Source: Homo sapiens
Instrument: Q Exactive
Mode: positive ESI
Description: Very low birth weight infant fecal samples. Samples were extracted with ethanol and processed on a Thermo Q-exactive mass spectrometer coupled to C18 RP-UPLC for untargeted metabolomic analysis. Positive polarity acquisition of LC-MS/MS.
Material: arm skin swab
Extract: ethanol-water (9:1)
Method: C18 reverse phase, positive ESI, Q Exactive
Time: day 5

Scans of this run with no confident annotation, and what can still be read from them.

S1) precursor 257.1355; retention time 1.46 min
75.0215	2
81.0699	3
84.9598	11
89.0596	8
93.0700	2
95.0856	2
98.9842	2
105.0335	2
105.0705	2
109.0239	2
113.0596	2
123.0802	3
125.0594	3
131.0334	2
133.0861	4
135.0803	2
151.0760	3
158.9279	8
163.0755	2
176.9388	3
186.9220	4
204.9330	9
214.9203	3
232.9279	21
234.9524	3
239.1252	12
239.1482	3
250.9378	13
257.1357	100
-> Tentative composition C11H22NaO5+. This scan alone may not settle the call.

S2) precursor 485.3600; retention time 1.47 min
102.0914	100	C5H12NO+
123.1169	9	C9H15+
128.1069	3
184.1696	2
225.1105	8
283.1508	10
284.1536	2
302.1948	11	C15H28NO5+
485.3581	50	C26H49N2O6+ (precursor)
-> [M+H]+ of C26H48N2O6, probably CC1(C)CC(OC(=O)CCC(=O)OC2CC(C)(C)N(CCO)C(C)(C)C2)CC(C)(C)N1CCO. Likely class: Piperidines.
Candidates for C26H48N2O6 [M+H]+, with the chance of each: CC1(C)CC(OC(=O)CCC(=O)OC2CC(C)(C)N(CCO)C(C)(C)C2)CC(C)(C)N1CCO (0.71); CCON1C(C)(C)CC(OC(=O)CCC(=O)OC2CC(C)(C)N(OCC)C(C)(C)C2)CC1(C)C (0.04); other (0.25)

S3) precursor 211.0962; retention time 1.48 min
105.0335	55	C7H5O+
106.0369	5
149.0598	100	C9H9O2+ loss of C2H6O2
150.0632	11
151.0759	2
167.0704	2
193.0856	2
211.0942	4	C11H15O4+ (precursor)
-> Tentatively 2-(2-Hydroxyethoxy)ethyl benzoate, O=C(OCCOCCO)c1ccccc1 or a related isomer (C11H14O4, [M+H]+). Likely class: Benzene and substituted derivatives.
Candidates for C11H14O4 [M+H]+, with the chance of each: 2-(2-Hydroxyethoxy)ethyl benzoate, O=C(OCCOCCO)c1ccccc1 (0.44); other (0.56)
